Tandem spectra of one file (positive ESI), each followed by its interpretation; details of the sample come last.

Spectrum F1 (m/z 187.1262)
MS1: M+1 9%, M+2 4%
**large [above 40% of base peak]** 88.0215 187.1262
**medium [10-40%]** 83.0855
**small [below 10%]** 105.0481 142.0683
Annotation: [M+H]+ of C9H18N2S, probably 3-cyclohexyl-1,1-dimethylthiourea, CN(C)C(=S)NC1CCCCC1. (p = 0.76). Observed at 33 s. Energy setting: 30.
Fragment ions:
187.1262: C9H19N2S+ precursor
142.0683: C7H12NS+ (loss of C2H7N)
105.0481: C3H9N2S+ (loss of C6H10)
88.0215: C3H6NS+ (loss of C6H13N)
83.0855: C6H11+ (*C1CCCCC1)
Possible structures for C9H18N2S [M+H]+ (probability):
3-cyclohexyl-1,1-dimethylthiourea, CN(C)C(=S)NC1CCCCC1, p=76%
other, p=24%

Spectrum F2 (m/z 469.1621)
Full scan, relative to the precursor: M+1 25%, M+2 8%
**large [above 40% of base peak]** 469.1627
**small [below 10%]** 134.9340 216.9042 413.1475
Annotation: Ion formula probably C24H30KO7+. This ion alone may not settle the call. Observed at 33 s. Energy setting: 30.

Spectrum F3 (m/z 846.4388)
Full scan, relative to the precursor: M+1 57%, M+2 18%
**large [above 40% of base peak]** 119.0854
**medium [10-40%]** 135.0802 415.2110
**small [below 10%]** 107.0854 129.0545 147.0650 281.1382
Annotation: Ion C48H64NO12+, likely [2M+NH4]+ of C24H30O6; structure open. This ion alone may not settle the call. (p = 0.82). Observed at 40 s. Energy setting: 30.
Fragment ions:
415.2110: C24H31O6+
281.1382: C15H21O5+
135.0802: C9H11O+
119.0854: C9H11+
107.0854: C8H11+

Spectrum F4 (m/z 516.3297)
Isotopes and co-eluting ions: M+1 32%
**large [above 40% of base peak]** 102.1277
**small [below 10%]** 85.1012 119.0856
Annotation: Low-mass fragments fit 119.0856 C9H11+, 102.1277 C6H16N+. Candidate ion formulas, none certain: C28H47NNaO6+ (score 0.16, explains 92%). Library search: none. Observed at 40 s. Energy setting: 30.

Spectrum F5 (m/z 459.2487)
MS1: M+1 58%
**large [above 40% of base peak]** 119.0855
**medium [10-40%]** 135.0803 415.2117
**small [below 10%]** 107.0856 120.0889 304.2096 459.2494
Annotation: Candidate ion formulas, none certain: C25H35N2O6+ (score 0.83, explains 86%). The first would be C25H34N2O6 as [M+H]+. If C25H35N2O6+: peaks explained: 415.2117 C24H31O6+, 135.0803 C9H11O+, 119.0855 C9H11+. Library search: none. Observed at 40 s. Energy setting: 30.

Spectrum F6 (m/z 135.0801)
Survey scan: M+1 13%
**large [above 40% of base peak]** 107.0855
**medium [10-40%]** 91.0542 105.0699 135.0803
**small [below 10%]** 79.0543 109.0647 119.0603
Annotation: Ion C9H11O+, likely [M+H]+ of C9H10O; structure open. Class: Benzene and substituted derivatives. (p = 0.88). Observed at 40 s. Energy setting: 30.
Fragment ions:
135.0803: C9H11O+ precursor
109.0647: C7H9O+ (loss of C2H2)
107.0855: C8H11+ (loss of CO)
105.0699: C8H9+ (loss of CH2O)
91.0542: C7H7+ (loss of C2H4O)
Possible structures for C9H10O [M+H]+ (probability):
3,4-Dimethylbenzaldehyde, Cc1ccc(C=O)cc1C, p=15%
2,4-Dimethylbenzaldehyde, Cc1ccc(C=O)c(C)c1, p=7%
3,5-Dimethylbenzaldehyde, Cc1cc(C)cc(C=O)c1, p=4%
other, p=74%

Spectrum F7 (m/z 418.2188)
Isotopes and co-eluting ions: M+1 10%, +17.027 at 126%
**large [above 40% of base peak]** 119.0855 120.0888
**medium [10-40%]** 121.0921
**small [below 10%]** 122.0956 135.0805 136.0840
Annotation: Low-mass fragments fit 119.0855 C9H11+. Candidate ion formulas, none certain: C18H32N3O8+ (score 0.09, explains 70%). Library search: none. Observed at 40 s. Energy setting: 30.

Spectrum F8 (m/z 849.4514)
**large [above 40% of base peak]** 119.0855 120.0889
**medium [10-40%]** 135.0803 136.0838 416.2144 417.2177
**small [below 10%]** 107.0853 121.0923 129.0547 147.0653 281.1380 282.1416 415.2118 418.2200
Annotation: Low-mass fragments fit 135.0803 C9H11O+, 119.0855 C9H11+. No formula scored well. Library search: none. Observed at 41 s. Energy setting: 30.

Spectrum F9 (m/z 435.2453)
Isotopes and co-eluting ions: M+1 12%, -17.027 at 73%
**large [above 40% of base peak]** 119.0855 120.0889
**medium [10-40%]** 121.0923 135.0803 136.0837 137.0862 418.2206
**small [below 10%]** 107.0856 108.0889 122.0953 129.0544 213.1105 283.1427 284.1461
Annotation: Low-mass fragments fit 135.0803 C9H11O+, 119.0855 C9H11+, 107.0856 C8H11+. Candidate ion formulas, none certain: C18H35N4O8+ (score 0.23, explains 61%). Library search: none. Observed at 41 s. Energy setting: 30.

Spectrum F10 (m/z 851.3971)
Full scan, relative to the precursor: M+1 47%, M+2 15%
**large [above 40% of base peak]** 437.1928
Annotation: Ion C48H60NaO12+, likely [2M+Na]+ of C24H30O6; structure open. This ion alone may not settle the call. (p = 0.91). Observed at 43 s. Energy setting: 30.
Fragment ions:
437.1928: C24H30NaO6+

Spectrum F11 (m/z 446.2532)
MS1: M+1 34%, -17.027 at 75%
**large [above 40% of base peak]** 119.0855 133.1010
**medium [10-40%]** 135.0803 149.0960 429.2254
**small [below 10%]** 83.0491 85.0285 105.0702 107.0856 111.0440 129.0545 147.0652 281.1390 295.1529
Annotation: Ion C25H36NO6+, likely [M+NH4]+ of C25H32O6; structure open. (p = 0.81). Observed at 45 s. Energy setting: 30.
Fragment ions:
295.1529: C16H23O5+ (loss of C9H13NO)
281.1390: C15H21O5+ (loss of C10H15NO)
149.0960: C10H13O+
147.0652: C6H11O4+
135.0803: C9H11O+
133.1010: C10H13+
129.0545: C6H9O3+
119.0855: C9H11+
111.0440: C6H7O2+
107.0856: C8H11+
83.0491: C5H7O+
Possible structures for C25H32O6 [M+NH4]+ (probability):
Cc1ccc(C2OC3COC(c4ccc(C(C)C)cc4)OC3C(C(O)CO)O2)cc1C, p=12%
Cc1ccc(C2OCC3OC(c4ccc(C(C)C)cc4)OC(C(O)CO)C3O2)cc1C, p=4%
other, p=84%

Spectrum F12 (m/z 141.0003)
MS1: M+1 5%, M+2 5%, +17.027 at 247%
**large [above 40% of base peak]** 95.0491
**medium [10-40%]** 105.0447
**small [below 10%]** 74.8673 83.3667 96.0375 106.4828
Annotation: The ion is C6H5O2S+. This scan alone may not settle the call. Much of the strong signal is not assigned to this ion. Observed at 48 s. Energy setting: 30.

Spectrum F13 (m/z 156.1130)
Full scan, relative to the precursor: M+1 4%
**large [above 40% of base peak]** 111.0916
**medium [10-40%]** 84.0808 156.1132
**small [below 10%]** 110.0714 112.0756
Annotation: Ion C7H14N3O+, likely [M+H]+ of C7H13N3O; structure open. (p = 0.71). Observed at 53 s. Energy setting: 30.
Fragment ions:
156.1132: C7H14N3O+ precursor
112.0756: C6H10NO+ (loss of CH4N2)
111.0916: C6H11N2+ (loss of CH3NO)
110.0714: C5H8N3+ (loss of C2H6O)
84.0808: C5H10N+ (loss of C2H4N2O)

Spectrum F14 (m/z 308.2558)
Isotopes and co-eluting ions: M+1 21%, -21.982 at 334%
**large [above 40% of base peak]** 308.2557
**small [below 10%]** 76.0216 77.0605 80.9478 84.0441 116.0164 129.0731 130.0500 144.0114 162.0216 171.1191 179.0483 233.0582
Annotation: The ion is C17H35NNaO2+. This ion alone may not settle the call. Observed at 56 s. Energy setting: 30.

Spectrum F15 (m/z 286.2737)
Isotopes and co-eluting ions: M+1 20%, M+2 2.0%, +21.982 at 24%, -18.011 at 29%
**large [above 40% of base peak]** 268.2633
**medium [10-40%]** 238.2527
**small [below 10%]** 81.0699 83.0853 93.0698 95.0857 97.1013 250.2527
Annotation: Ion C17H36NO2+, likely [M+H]+ of C17H35NO2; structure open. (p = 1.00). Observed at 58 s. Energy setting: 30.
Fragment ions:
268.2633: C17H34NO+ (loss of H2O)
250.2527: C17H32N+ (loss of 2 H2O)
238.2527: C16H32N+ (loss of CH4O2)

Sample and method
Sample origin: Homo sapiens
Mass spectrometer: Thermo Q Exactive HF hybrid Orbitrap
Mass range: lowmz
Material: iPSC-derived cardiomyocytes
Genotype: HADHA mutant
Method: reversed phase C18, positive mode
Time: 12 days
Treatment: fatty acid supplementation
Project: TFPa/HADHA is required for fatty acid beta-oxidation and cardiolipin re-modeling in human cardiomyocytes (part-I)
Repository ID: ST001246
